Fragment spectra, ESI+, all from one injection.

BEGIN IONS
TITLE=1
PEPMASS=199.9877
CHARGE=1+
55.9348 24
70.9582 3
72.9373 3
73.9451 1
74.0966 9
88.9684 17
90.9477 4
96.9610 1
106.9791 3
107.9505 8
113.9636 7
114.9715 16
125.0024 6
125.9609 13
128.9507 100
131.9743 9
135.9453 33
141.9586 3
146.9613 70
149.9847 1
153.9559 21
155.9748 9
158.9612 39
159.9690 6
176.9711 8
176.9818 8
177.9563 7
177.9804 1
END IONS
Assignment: Reads as inorganic or metal-containing ion. tR 0.1 min.

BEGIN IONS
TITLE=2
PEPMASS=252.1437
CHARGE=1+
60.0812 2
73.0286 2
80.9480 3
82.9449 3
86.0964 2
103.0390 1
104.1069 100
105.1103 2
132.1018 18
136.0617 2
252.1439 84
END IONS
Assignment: Assigned ions: 132.1018 C6H14NO2+, 104.1069 C5H14NO+. C10H22NO6+; most likely C10H22NO6 as [M]+. No structure assigned. tR 0.3 min.
Ranked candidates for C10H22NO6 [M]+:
  20% C[N+](C)(C)CCOC(=O)C(O)C(O)C(O)CO (in silico)
  80% other

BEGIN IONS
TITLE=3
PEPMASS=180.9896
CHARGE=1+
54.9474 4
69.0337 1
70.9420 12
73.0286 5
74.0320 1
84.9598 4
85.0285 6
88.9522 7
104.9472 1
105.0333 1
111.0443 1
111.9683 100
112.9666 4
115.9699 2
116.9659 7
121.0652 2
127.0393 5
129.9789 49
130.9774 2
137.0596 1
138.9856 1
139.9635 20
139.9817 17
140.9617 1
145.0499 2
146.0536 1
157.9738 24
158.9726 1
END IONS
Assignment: Reads as inorganic or metal-containing ion. tR 0.2 min.

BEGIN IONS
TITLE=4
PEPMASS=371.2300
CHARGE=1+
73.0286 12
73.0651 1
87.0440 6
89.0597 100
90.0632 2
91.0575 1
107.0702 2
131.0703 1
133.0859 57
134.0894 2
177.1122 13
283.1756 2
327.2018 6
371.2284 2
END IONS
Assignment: Low-mass fragments fit 133.0859 C6H13O3+, 89.0597 C4H9O2+, 73.0286 C3H5O2+. tR 0.1 min.

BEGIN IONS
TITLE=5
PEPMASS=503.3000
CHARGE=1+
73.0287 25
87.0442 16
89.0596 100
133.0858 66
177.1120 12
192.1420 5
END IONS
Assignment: Candidate ion formulas, none certain: C29H43O7+, score 0.89. If right, neutral C29H42O7, [M+H]+. Under C29H43O7+: peaks explained: 87.0442 C4H7O2+, 73.0287 C3H5O2+. tR 0.2 min.

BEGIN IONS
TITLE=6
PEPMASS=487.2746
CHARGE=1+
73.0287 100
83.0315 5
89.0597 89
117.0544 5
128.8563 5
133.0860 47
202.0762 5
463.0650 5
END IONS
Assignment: Main product ions: 89.0597 C4H9O2+, 73.0287 C3H5O2+. Ion formula probably C21H43O12+. tR 0.2 min.
Ranked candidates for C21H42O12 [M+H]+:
  14% O=COCCOCCOCCOCCOCCOCCOCCOCCOCCOCCO (in silico)
  86% other

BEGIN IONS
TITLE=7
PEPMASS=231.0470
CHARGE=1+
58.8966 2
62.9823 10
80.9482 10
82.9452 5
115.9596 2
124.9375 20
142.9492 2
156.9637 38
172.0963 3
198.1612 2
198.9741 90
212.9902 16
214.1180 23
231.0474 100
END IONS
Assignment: Reads as inorganic or metal-containing ion. tR 0.2 min.

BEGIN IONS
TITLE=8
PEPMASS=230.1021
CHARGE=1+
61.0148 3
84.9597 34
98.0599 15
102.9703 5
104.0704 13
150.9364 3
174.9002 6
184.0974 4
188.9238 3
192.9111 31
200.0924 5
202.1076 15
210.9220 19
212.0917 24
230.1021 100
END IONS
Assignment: Ion formula probably C10H16NO5+. This scan alone may not settle the call. tR 0.1 min.

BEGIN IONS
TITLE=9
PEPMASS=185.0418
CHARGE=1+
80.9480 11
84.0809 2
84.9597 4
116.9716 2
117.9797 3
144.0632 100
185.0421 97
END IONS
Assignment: Ion formula C6H10NaO5+; adduct and structure open. This ion alone may not settle the call. Some main peaks are unassigned, so the spectrum may be mixed. tR 0.2 min.

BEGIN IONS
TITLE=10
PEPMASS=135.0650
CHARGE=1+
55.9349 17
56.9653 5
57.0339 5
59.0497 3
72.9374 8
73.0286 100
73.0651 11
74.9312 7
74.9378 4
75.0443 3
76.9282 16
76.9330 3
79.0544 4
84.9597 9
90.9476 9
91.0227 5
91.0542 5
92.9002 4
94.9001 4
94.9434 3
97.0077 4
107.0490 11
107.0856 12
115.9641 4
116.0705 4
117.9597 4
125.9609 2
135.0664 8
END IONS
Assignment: Main product ions: 73.0651 C4H9O+, 73.0286 C3H5O2+. C5H11O4+; most likely C5H10O4 as [M+H]+. No structure assigned. tR 0.2 min.

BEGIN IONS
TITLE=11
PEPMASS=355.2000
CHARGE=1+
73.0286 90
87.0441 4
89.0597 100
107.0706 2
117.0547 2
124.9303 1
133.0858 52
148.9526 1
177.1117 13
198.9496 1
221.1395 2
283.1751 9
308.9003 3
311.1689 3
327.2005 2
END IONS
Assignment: Candidate ion formulas, none certain: C17H33NaO4P+, score 0.27. Low-mass fragments fit 133.0858 C6H13O3+, 89.0597 C4H9O2+, 73.0286 C3H5O2+. tR 0.1 min.

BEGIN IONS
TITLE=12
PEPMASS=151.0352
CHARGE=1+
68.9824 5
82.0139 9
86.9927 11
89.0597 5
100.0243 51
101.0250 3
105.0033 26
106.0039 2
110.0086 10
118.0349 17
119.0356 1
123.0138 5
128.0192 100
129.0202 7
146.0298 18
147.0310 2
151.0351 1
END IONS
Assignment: Likely magnesium adduct ion: MgC5H7N2O2+. tR 0.2 min.

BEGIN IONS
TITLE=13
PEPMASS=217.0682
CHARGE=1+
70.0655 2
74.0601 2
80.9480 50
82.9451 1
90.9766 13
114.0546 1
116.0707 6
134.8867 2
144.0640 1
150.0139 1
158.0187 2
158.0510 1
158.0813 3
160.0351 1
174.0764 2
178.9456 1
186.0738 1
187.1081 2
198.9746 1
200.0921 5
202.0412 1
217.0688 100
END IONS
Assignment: Ion formula C7H14NaO6+; adduct and structure open. This scan alone may not settle the call. tR 0.3 min.

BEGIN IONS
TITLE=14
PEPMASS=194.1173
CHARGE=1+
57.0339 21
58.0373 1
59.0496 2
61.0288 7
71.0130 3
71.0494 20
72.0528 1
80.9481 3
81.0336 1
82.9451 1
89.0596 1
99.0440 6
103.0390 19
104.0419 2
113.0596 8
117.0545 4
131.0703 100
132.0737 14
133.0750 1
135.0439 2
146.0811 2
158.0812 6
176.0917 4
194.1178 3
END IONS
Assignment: Ion formula probably C11H16NO2+. Some main peaks are unassigned, so the spectrum may be mixed. tR 0.2 min.

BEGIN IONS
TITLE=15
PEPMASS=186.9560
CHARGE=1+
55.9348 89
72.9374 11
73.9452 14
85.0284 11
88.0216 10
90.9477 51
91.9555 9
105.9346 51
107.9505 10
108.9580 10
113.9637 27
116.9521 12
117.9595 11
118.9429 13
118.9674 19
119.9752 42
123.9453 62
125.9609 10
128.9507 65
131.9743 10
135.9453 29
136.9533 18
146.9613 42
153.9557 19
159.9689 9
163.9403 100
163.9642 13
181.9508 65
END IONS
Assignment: Reads as inorganic or metal-containing ion. tR 0.1 min.

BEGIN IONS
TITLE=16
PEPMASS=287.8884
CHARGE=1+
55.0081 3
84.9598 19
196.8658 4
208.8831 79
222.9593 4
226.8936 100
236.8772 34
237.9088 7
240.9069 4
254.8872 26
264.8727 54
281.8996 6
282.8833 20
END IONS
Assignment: Reads as inorganic or metal-containing ion. tR 0.2 min.

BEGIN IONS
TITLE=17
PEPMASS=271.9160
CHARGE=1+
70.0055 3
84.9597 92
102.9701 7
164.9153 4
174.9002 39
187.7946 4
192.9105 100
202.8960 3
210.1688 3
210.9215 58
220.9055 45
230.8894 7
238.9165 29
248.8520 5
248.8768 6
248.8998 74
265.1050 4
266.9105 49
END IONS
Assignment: Reads as inorganic or metal-containing ion. tR 0.2 min.

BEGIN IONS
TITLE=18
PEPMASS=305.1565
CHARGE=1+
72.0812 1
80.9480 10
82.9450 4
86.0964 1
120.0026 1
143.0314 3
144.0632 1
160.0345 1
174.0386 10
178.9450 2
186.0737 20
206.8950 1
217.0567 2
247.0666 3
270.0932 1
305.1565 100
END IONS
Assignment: Ion formula C12H26NaO7+; adduct and structure open. This ion alone may not settle the call. tR 0.3 min.

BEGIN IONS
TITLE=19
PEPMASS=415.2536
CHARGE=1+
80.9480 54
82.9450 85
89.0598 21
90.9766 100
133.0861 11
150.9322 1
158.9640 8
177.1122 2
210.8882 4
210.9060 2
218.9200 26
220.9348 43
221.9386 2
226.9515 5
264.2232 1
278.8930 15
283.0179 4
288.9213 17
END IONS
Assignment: Assigned ions: 133.0861 C6H13O3+, 89.0598 C4H9O2+. Ion formula C18H39O10+; adduct and structure open. Some main peaks are unassigned, so the spectrum may be mixed. tR 0.2 min.

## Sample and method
Source given for the study: environmental samples
Mass spectrometer: Q Exactive
Study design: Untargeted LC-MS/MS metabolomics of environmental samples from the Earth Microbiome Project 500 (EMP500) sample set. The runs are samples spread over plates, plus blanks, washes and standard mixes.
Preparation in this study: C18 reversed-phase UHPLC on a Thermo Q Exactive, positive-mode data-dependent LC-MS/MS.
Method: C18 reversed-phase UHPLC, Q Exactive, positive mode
Study: EMP 500 Metabolomics
